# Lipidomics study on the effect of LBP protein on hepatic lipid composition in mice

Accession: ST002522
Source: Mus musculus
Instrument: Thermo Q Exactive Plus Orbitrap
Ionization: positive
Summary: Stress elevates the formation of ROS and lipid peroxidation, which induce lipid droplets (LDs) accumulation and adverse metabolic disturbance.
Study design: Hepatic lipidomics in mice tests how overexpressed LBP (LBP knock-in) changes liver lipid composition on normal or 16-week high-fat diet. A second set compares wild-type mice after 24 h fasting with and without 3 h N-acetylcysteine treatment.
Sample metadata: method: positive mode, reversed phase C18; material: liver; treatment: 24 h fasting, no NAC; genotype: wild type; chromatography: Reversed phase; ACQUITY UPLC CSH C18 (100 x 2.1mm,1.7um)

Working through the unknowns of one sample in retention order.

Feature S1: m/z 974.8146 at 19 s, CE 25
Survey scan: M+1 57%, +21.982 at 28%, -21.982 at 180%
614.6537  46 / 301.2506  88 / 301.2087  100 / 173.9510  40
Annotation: Best ion formula, uncertain: C63H108NO6+.

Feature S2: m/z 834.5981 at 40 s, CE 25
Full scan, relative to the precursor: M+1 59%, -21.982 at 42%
834.6002  5 C48H85NO8P+ (precursor) / 547.7557  4 / 337.6593  5 / 184.0730  100 C5H15NO4P+ / 144.9165  5
Annotation: Ion C48H85NO8P+, likely [M+H]+ of C48H84NO8P; structure open. Estimated probability 0.82.

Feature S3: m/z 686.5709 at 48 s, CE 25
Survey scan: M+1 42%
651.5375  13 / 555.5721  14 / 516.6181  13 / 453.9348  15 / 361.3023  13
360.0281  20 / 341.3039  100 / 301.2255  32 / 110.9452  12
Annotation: Best ion formula, uncertain: C43H76NO5+.

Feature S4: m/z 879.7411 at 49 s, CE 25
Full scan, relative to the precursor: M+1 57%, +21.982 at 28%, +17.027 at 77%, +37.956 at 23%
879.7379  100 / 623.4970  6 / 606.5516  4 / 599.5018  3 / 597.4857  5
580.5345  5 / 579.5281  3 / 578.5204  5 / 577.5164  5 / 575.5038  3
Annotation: The ion is C55H100NaO6+. This scan alone may not settle the call.

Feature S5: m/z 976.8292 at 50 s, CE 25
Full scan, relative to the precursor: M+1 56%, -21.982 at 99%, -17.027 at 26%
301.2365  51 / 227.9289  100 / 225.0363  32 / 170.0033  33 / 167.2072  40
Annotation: Best ion formula, uncertain: C63H110NO6+. Much of the strong signal is not assigned to this ion.

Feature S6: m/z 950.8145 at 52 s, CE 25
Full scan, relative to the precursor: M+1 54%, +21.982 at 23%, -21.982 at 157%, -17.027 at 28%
809.9482  60 / 301.2261  100 / 160.9684  53 / 110.9425  75 / 81.0702  89 C6H9+
Annotation: Best ion formula, uncertain: C61H108NO6+. Estimated probability 0.84.

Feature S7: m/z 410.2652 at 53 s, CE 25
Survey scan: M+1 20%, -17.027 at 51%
380.7054  17 / 301.2125  15 / 228.7882  18 / 155.0099  100 C3H8O5P+ / 90.9764  13
Annotation: Best ion formula, uncertain: C19H41NO6P+. Estimated probability 0.64.
Structure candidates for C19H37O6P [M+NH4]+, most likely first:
30% CPA(16:0/0:0), CCCCCCCCCCCCCCCC(=O)OCC1COP(=O)(O)O1
70% none of these

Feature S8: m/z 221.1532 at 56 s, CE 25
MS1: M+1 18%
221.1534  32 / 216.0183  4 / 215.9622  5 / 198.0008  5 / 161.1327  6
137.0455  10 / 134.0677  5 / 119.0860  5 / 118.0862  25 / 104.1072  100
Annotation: Best ion formula, uncertain: C14H21O2+. The call may need more than this one scan. Much of the strong signal is not assigned to this ion.

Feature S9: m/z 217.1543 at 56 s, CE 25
217.1542  100 C10H21N2O3+ (precursor) / 173.0804  25 / 158.0809  27 C7H12NO3+ (loss of C3H9N) / 155.0700  20 / 130.0861  14 C6H12NO2+ (loss of C4H9NO)
129.0544  4 C6H9O3+ (loss of C4H12N2) / 114.0548  4 C5H8NO2+ (loss of C5H13NO) / 111.0442  10 C6H7O2+ (loss of C4H14N2O) / 98.0603  13 C5H8NO+ (loss of C5H13NO2) / 86.0967  6 C5H12N+ (loss of C5H9NO3)
Annotation: Best ion formula, uncertain: C10H21N2O3+. This ion alone may not settle the call. Estimated probability 0.89. The spectrum may be mixed.

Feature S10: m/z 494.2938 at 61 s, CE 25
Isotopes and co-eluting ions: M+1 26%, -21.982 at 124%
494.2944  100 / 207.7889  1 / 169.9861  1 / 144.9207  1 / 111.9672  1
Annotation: The ion is C22H41N5NaO6+. This ion alone may not settle the call.

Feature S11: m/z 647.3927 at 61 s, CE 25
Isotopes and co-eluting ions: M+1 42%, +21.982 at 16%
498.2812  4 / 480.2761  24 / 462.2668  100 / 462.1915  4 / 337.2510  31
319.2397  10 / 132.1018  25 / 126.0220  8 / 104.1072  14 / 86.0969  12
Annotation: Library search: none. No formula scored well. Small ions: 104.1072 C5H14NO+, 86.0969 C5H12N+.

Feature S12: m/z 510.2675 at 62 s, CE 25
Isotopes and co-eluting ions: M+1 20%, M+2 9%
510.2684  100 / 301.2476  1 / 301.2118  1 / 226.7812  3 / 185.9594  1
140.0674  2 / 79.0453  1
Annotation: The ion is C22H41KN5O6+. This ion alone may not settle the call.

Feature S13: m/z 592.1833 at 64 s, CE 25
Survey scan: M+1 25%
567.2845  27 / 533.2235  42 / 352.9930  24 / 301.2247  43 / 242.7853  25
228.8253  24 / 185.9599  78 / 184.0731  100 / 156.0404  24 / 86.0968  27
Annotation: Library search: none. No formula scored well. Small ions: 86.0968 C5H12N+.

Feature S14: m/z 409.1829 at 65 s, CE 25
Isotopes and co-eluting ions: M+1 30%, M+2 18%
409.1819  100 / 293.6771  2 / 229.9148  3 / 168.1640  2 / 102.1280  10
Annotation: Best ion formula, uncertain: C16H34KO9+. This ion alone may not settle the call.

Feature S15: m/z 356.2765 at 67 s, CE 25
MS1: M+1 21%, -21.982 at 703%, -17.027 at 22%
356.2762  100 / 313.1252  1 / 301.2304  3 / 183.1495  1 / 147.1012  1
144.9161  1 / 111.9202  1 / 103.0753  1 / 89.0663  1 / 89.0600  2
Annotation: The ion is C18H39NNaO4+. This ion alone may not settle the call.

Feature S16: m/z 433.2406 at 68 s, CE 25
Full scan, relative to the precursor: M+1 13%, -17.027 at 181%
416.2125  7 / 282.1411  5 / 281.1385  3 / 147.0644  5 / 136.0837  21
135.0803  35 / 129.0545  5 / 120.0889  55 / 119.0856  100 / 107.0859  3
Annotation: Ion C24H34NO6+, likely [M+NH4]+ of C24H30O6; structure open. What was isolated is the M+1 isotope of that ion. Estimated probability 0.92.

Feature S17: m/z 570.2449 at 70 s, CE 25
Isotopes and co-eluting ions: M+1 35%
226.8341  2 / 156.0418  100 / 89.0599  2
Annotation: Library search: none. Tentative formulas, best first: C27H41NO10P+ (84% of fragment height); C32H37NNaO7+ (84% of fragment height).

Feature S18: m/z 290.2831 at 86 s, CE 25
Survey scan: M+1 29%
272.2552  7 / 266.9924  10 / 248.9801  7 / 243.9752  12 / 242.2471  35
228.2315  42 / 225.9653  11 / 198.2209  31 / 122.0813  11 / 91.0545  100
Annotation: Best ion formula, uncertain: C20H36N+. This scan alone may not settle the call.

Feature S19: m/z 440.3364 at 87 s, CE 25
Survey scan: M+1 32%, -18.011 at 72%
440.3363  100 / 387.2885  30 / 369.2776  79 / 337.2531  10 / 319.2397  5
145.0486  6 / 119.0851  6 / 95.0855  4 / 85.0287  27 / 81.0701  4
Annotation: The ion is C25H46NO5+.

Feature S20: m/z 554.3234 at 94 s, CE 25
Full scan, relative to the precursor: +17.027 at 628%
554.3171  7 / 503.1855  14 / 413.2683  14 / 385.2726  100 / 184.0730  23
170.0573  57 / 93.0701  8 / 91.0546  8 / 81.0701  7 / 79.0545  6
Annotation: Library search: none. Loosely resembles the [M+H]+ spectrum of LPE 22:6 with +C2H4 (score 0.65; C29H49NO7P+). Tentative formulas, best first: C29H49NO7P+ (91% of fragment height). Top candidate: [M+H]+ of C29H48NO7P. Under C29H49NO7P+: peaks explained: 184.0730 C5H15NO4P+, 170.0573 C4H13NO4P+, 93.0701 C7H9+, 91.0546 C7H7+, 81.0701 C6H9+, 79.0545 C6H7+.

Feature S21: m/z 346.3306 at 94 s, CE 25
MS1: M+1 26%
346.3306  100 C20H44NO3+ (precursor) / 328.3215  1 C20H42NO2+ (loss of H2O) / 284.2940  15 C18H38NO+ (loss of C2H6O2) / 86.5795  2
Annotation: Tentatively 2-[2-(2-hydroxyethoxy)ethyl-tetradecylamino]ethanol, CCCCCCCCCCCCCCN(CCO)CCOCCO or a related isomer (C20H43NO3, [M+H]+). Estimated probability 0.65.
Structure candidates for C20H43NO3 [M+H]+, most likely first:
65% 2-[2-(2-hydroxyethoxy)ethyl-tetradecylamino]ethanol, CCCCCCCCCCCCCCN(CCO)CCOCCO
35% none of these

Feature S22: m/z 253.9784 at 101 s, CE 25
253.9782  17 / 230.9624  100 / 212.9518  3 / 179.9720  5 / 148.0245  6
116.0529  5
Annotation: Reads as inorganic or metal-containing ion. Estimated probability 0.65.

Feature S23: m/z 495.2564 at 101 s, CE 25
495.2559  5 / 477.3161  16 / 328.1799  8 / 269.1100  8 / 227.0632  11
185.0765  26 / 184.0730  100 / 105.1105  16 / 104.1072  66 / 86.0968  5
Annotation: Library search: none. No formula scored well. Small ions: 104.1072 C5H14NO+, 86.0968 C5H12N+. Often a marker: 104.1072 (choline); isomers are possible. The spectrum may be mixed.

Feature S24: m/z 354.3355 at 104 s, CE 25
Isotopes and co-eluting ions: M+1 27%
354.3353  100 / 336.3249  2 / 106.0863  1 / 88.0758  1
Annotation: The ion is C22H44NO2+.

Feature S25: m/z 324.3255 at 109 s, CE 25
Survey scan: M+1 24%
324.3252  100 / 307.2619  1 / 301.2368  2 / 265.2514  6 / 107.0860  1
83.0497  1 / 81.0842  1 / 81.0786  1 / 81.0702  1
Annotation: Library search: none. No formula scored well. Small ions: 107.0860 C8H11+, 83.0497 C5H7O+, 81.0702 C6H9+.

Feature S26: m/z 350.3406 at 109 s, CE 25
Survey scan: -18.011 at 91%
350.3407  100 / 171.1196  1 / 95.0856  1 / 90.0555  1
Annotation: Best ion formula, uncertain: C23H44NO+. This ion alone may not settle the call.

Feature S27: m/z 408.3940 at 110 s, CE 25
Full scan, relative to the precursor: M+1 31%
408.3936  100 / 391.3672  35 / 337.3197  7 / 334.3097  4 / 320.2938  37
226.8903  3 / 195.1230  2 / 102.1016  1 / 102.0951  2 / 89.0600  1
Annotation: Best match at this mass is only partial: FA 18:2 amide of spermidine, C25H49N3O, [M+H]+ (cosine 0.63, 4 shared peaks). Tentative formulas, best first: C25H50N3O+ (45% of fragment height). Top candidate: [M+H]+ of C25H49N3O. Under C25H50N3O+: peaks explained: 391.3672 C25H47N2O+, 334.3097 C22H40NO+, 320.2938 C21H38NO+.

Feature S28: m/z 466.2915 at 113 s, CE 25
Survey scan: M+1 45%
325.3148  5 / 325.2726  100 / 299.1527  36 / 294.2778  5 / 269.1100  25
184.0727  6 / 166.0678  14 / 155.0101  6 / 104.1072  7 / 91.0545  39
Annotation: The ion is C22H45NO7P+.

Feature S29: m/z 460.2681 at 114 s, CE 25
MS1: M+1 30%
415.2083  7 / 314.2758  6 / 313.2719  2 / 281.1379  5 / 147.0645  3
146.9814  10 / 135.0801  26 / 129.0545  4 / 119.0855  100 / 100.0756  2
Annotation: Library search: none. Tentative formulas, best first: C26H38NO6+ (66% of fragment height). Under C26H38NO6+: fragments: 281.1379 C15H21O5+, 135.0801 C9H11O+, 119.0855 C9H11+.

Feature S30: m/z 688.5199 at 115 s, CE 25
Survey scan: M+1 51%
688.5170  8 C34H74NO12+ (precursor) / 503.3057  15 C22H47O12+ (loss of C12H27N) / 221.1373  6 / 184.0730  29 C9H12O4+• / 177.1116  29 C8H17O4+
133.0857  84 C6H13O3+ / 131.0702  7 C6H11O3+ / 89.0600  100 C4H9O2+ / 87.0439  9 C4H7O2+ / 85.1014  11 C6H13+
Annotation: Ion C34H74NO12+, likely [M+NH4]+ of C34H70O12; structure open. Estimated probability 0.86.
Structure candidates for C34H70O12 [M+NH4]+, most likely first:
36% CCCCCCCCCCCCOCCOCCOCCOCCOCCOCCOCCOCCOCCOCCOCCO
4% CCCCCCCCCCC(C)OCCOCCOCCOCCOCCOCCOCCOCCOCCOCCOCCO (in silico)
60% none of these

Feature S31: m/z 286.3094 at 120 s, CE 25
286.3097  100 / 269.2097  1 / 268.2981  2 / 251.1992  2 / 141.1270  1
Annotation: The ion is C18H40NO+. This scan alone may not settle the call.

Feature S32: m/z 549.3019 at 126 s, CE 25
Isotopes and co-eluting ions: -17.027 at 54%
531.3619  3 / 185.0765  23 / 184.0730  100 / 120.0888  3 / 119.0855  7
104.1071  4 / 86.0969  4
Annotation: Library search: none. No formula scored well. Small ions: 119.0855 C9H11+.

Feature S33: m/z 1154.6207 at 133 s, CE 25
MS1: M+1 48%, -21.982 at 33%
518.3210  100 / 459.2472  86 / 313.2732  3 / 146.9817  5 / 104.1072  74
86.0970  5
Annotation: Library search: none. No formula scored well. Small ions: 104.1072 C5H14NO+, 86.0970 C5H12N+. Often a marker: 104.1072 (choline); isomers are possible.

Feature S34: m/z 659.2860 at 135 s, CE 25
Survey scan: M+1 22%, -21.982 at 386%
659.2862  100 C33H50NaO8P2+ (precursor) / 460.2849  1 / 393.0267  1 C15H16NaO7P2+ / 391.1618  1 / 313.2731  1 C19H37O3+
177.1120  1 / 164.8307  1 / 164.8138  1 / 133.0858  3 / 89.0600  3
Annotation: Ion C33H50NaO8P2+, likely [M+Na]+ of C33H50O8P2; structure open. This ion alone may not settle the call. Estimated probability 0.74.
